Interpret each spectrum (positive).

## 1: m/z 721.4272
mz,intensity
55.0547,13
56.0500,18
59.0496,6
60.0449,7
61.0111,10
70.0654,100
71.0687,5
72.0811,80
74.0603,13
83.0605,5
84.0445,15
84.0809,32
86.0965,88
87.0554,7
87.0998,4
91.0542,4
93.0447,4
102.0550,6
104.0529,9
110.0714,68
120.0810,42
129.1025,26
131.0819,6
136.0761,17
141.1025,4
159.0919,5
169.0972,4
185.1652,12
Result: Fragments with one fitting formula: 136.0761 C8H10NO+, 131.0819 C5H11N2O2+, 129.1025 C6H13N2O+, 120.0810 C8H10N+, 110.0714 C5H8N3+, 102.0550 C4H8NO2+, 87.0554 C3H7N2O+, 86.0965 C5H12N+, 84.0809 C5H10N+, 84.0445 C4H6NO+, 74.0603 C3H8NO+, 72.0811 C4H10N+, 70.0654 C4H8N+, 60.0449 C2H6NO+, 59.0496 C3H7O+, 56.0500 C3H6N+, 55.0547 C4H7+. Commonly read as 136.0761 (tyrosine immonium), 120.0810 (phenylalanine immonium), 110.0714 (histidine immonium), though other structures fit. No formula scored well. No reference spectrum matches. RT = 234 s

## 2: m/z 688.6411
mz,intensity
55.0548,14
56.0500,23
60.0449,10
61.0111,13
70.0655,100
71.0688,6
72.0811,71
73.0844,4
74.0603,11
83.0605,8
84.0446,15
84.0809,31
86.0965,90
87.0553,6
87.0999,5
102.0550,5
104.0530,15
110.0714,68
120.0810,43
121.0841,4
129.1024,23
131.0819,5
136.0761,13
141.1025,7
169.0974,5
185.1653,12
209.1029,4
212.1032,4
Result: Fragments with one fitting formula: 169.0974 C8H13N2O2+, 141.1025 C7H13N2O+, 136.0761 C8H10NO+, 129.1024 C6H13N2O+, 120.0810 C8H10N+, 110.0714 C5H8N3+, 102.0550 C4H8NO2+, 87.0553 C3H7N2O+, 86.0965 C5H12N+, 84.0809 C5H10N+, 84.0446 C4H6NO+, 83.0605 C4H7N2+, 74.0603 C3H8NO+, 72.0811 C4H10N+, 70.0655 C4H8N+, 60.0449 C2H6NO+, 56.0500 C3H6N+, 55.0548 C4H7+. Commonly read as 120.0810 (phenylalanine immonium), 110.0714 (histidine immonium), 86.0965 (leucine or isoleucine immonium), though other structures fit. Tentative formulas, best first: C48H82NO+ (65% of fragment height). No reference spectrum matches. RT = 235 s

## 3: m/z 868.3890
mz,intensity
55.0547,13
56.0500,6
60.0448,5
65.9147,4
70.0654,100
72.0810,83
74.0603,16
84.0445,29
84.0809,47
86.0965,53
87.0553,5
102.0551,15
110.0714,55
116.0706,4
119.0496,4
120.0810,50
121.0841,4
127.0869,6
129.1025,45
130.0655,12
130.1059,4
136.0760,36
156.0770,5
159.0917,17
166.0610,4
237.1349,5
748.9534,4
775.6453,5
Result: Fragments with one fitting formula: 159.0917 C10H11N2+, 136.0760 C8H10NO+, 130.0655 C9H8N+, 129.1025 C6H13N2O+, 127.0869 C6H11N2O+, 120.0810 C8H10N+, 110.0714 C5H8N3+, 102.0551 C4H8NO2+, 87.0553 C3H7N2O+, 86.0965 C5H12N+, 84.0809 C5H10N+, 84.0445 C4H6NO+, 74.0603 C3H8NO+, 72.0810 C4H10N+, 70.0654 C4H8N+, 56.0500 C3H6N+, 55.0547 C4H7+. Commonly read as 159.0917 (tryptophan immonium), 136.0760 (tyrosine immonium), 120.0810 (phenylalanine immonium), though other structures fit. No formula scored well. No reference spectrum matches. RT = 240 s

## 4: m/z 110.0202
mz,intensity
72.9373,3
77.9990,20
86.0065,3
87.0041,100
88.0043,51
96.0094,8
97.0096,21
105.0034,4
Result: Probably not a sample metabolite as such: magnesium adduct ion, MgC2H4N3O+. RT = 242 s

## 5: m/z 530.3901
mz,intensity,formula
55.0547,9,C4H7+
57.0704,16,C4H9+
59.0496,33,C3H7O+
73.0651,6,C4H9O+
83.0856,7,C6H11+
87.0441,12,C4H7O2+
87.0806,7,C5H11O+
89.0597,100,C4H9O2+
91.8885,7,
101.0598,6,C5H9O2+
101.0963,22,C6H13O+
103.0390,12,C4H7O3+
103.0754,14,C5H11O2+
117.0912,5,C6H13O2+
131.1070,9,C7H15O2+
133.0863,20,C6H13O3+
145.1227,28,C8H17O2+
146.1262,4,
147.1019,10,C7H15O3+
159.1379,6,C9H19O2+
189.1488,7,C10H21O3+
191.1283,4,
201.7695,3,
203.1644,6,C11H23O3+
438.1017,3,
470.3707,3,
472.1750,3,
Result: Ion C25H56NO10+, likely [M+NH4]+ of C25H52O10; structure open. Class: Organooxygen compounds. RT = 242 s.
Possible structures for C25H52O10 [M+NH4]+ (probability): CCCCOCCOCCOCCOCCOCCOCCOCCOCCOCCOC(C)C (0.07) | CCCCOCCOCCOCCOCCOCCOCCOCCOCCOCCOCCC (in silico) (0.03) | none of these (0.90)

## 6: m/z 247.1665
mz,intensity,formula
99.0442,6,
124.0872,100,C6H10N3+
125.0905,4,
148.0872,3,
149.0599,14,
175.0756,11,
175.1120,4,
203.1073,6,
221.1174,3,
Result: The ion is C12H19N6+. This scan alone may not settle the call. RT = 249 s

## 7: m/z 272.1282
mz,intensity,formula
50.9068,3,
57.0704,7,C4H9+
58.0033,3,
70.0655,8,C4H8N+
70.0804,3,
81.0700,6,C6H9+
88.0757,11,C4H10NO+
90.9767,17,
94.8987,4,
95.0856,8,C7H11+
97.0648,4,C6H9O+
106.0865,14,C4H12NO2+
109.1014,8,C8H13+
135.0444,28,C8H7O2+
136.0479,4,
137.0961,5,C9H13O+
171.0437,5,C11H7O2+
175.1487,8,
182.9245,4,
193.1594,5,
195.1384,6,
201.0552,100,C12H9O3+ (loss of C4H9N)
202.0583,15,
211.1698,5,
228.1956,13,
233.1120,6,
256.2635,15,
272.1283,76,C16H18NO3+ precursor
Result: [M+H]+ of C16H17NO3; best candidate, uncertain: Piperyline, O=C(C=CC=Cc1ccc2c(c1)OCO2)N1CCCC1. RT = 257 s.
Possible structures for C16H17NO3 [M+H]+ (probability): Piperyline, O=C(C=CC=Cc1ccc2c(c1)OCO2)N1CCCC1 (0.51) | none of these (0.49)

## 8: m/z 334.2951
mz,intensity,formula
56.0500,2,C3H6N+
57.0704,3,C4H9+
58.0656,6,C3H8N+
69.0702,3,C5H9+
74.0602,3,C3H8NO+
80.9479,1,
86.0602,5,C4H8NO+
88.0758,7,C4H10NO+
89.0597,2,
90.9767,3,
91.8891,4,
97.0648,3,C6H9O+
100.0758,2,C5H10NO+
101.0598,2,C5H9O2+
104.0706,2,C4H10NO2+
109.1013,2,C8H13+
132.1021,2,C6H14NO2+
158.9641,2,
166.1075,5,C6H16NO4+
169.8670,1,
212.9980,2,
242.2479,32,C15H32NO+ (loss of C3H8O3)
243.2511,6,
286.2740,9,C17H36NO2+ (loss of CH4O2)
287.2771,2,
288.1471,2,
316.2847,2,C18H38NO3+ (loss of H2O)
334.2953,100,C18H40NO4+ precursor
Result: Ion C18H40NO4+, likely [M]+ of C18H40NO4; structure open. RT = 263 s.
Possible structures for C18H40NO4 [M]+ (probability): CCCCCCCCCCCC[N+](CO)(CCO)CC(O)CO (in silico) (0.14) | none of these (0.86)

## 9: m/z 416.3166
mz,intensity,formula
76.0396,100,C2H6NO2+
81.0701,18,C6H9+
85.0649,19,C5H9O+
90.9766,6,
93.0698,7,C7H9+
95.0855,12,C7H11+
105.0701,7,C8H9+
107.0857,11,C8H11+
109.1014,5,C8H13+
121.1014,7,C9H13+
133.1015,7,C10H13+
135.1171,14,C10H15+
147.1171,11,C11H15+
159.1169,6,C12H15+
161.1326,7,C12H17+
187.1485,5,C14H19+
199.1486,5,C15H19+
203.1794,5,C15H23+
213.0863,14,
213.1643,11,C16H21+
215.1793,5,C16H23+
229.1953,6,C17H25+
241.1946,7,C18H25+
253.1946,4,C19H25+
323.2732,23,C24H35+ (loss of C2H7NO3)
324.2770,13,
341.2843,11,C24H37O+ (loss of C2H5NO2)
416.3152,19,C26H42NO3+ precursor
Result: Likely Glycolithocholic acid, CC(CCC(=O)NCC(=O)O)C1CCC2C3CCC4CC(O)CCC4(C)C3CCC12C or a close isomer (C26H43NO4, [M+H-H2O]+). Class: Steroids and steroid derivatives. RT = 265 s.
Possible structures (probability): Glycolithocholic acid, CC(CCC(=O)NCC(=O)O)C1CCC2C3CCC4CC(O)CCC4(C)C3CCC12C as [M+H-H2O]+ (0.40) | CC(CCC(=O)NCC(=O)O)C1CCC2C3CCC4CC=CCC4(C)C3CCC12C as [M+H]+ (in silico) (0.03) | none of these (0.57)

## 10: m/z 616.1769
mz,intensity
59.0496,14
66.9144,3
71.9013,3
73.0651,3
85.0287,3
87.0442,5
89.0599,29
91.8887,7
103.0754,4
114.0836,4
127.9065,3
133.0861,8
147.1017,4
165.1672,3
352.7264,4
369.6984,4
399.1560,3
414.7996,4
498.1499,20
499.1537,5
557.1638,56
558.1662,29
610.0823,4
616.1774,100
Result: Fragments with one fitting formula: 147.1017 C7H15O3+, 133.0861 C6H13O3+, 103.0754 C5H11O2+, 89.0599 C4H9O2+, 87.0442 C4H7O2+, 85.0287 C4H5O2+, 73.0651 C4H9O+, 59.0496 C3H7O+. Commonly read as 89.0599 (polyethylene glycol unit), though other structures fit. No formula scored well. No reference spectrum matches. RT = 274 s

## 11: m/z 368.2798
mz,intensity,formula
60.0812,14,C3H10N+
77.9801,7,
81.0701,7,C6H9+
85.0286,100,C4H5O2+
86.0319,7,
90.9768,11,
91.8889,12,
123.0417,14,
189.1640,8,C14H21+
336.1840,7,
361.2257,8,
368.2792,47,C21H38NO4+ precursor
Result: The ion is C21H38NO4+. This scan alone may not settle the call. RT = 276 s

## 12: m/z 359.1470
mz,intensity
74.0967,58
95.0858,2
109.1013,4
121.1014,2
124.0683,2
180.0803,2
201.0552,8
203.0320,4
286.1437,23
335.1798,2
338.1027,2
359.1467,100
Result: The ion is C18H24NaO6+. This ion alone may not settle the call. RT = 276 s

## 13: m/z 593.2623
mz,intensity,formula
59.0497,7,C3H7O+
87.0443,4,
89.0598,18,
91.8880,4,
133.0862,5,
177.1129,5,
207.8081,3,
285.2913,3,
298.3504,3,
308.1258,100,C17H19NNaO3+
309.1293,15,
337.3565,3,
365.7158,3,
Result: Tentative composition C34H38N2NaO6+. RT = 280 s

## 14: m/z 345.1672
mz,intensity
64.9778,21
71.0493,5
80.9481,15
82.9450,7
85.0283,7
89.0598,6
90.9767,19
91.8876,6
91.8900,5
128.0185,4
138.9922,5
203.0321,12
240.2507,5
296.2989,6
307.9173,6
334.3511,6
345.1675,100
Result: Tentative composition C18H26NaO5+. This ion alone may not settle the call. RT = 281 s

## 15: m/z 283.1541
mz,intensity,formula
57.0704,4,C4H9+
60.0449,4,
69.0701,4,C5H9+
80.9480,17,
83.0857,6,C6H11+
90.9767,6,
91.8880,7,
95.0856,5,C7H11+
97.1013,9,C7H13+
109.1013,6,C8H13+
121.1016,4,
223.1330,100,C13H19O3+ (loss of C2H4O2)
224.1363,15,
240.2680,4,
265.1435,4,
265.2164,3,
283.1535,4,C15H23O5+ precursor
Result: Ion C15H23O5+, likely [M+H]+ of C15H22O5; structure open. RT = 309 s

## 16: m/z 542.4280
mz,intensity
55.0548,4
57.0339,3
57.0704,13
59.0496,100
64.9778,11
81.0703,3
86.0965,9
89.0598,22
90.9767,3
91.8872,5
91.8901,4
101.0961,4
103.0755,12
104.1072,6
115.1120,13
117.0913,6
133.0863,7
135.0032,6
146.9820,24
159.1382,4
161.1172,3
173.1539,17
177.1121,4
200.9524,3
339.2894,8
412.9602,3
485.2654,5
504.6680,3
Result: Fragments with one fitting formula: 173.1539 C10H21O2+, 133.0863 C6H13O3+, 117.0913 C6H13O2+, 115.1120 C7H15O+, 104.1072 C5H14NO+, 103.0755 C5H11O2+, 89.0598 C4H9O2+, 86.0965 C5H12N+, 59.0496 C3H7O+, 57.0704 C4H9+. Commonly read as 89.0598 (polyethylene glycol unit), though other structures fit. No formula scored well. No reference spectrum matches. RT = 315 s

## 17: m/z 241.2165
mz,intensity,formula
55.0548,12,C4H7+
67.0546,11,C5H7+
69.0703,24,C5H9+
71.0495,11,C4H7O+
79.0546,9,C6H7+
81.0700,33,C6H9+
83.0857,29,C6H11+
90.9767,26,
91.8893,13,
95.0856,57,C7H11+
97.1012,19,C7H13+
100.1123,15,
107.0857,8,C8H11+
109.1014,62,C8H13+
115.9796,12,
121.1015,15,C9H13+
123.1170,17,C9H15+
131.9746,18,
135.1173,12,
137.1324,8,C10H17+
149.1325,11,
152.9533,8,
159.9693,23,
183.1749,10,C12H23O+ (loss of C3H6O)
184.8890,8,
198.2227,9,
215.2483,8,
241.2164,100,C15H29O2+ precursor
Result: Ion C15H29O2+, likely [M+H]+ of C15H28O2; structure open. RT = 321 s

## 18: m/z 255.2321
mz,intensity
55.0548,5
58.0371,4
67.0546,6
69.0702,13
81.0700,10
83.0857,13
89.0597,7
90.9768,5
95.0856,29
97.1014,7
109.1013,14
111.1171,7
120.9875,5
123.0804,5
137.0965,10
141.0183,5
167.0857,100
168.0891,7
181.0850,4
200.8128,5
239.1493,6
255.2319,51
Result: The ion is C16H31O2+. RT = 340 s

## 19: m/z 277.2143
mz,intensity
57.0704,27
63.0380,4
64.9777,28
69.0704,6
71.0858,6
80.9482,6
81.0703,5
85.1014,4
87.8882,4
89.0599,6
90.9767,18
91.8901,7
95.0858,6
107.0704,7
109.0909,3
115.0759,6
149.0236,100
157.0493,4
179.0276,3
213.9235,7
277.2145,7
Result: Fragments with one fitting formula: 115.0759 C6H11O2+, 107.0704 C4H11O3+, 95.0858 C7H11+, 89.0599 C4H9O2+, 71.0858 C5H11+, 69.0704 C5H9+, 57.0704 C4H9+. No formula scored well. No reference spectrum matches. RT = 341 s

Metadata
Sample origin: Homo sapiens
MS platform: Q Exactive
Study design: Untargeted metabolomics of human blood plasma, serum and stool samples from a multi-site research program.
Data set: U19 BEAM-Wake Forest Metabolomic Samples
Tags: Serum, Plasma, Fecal
MassIVE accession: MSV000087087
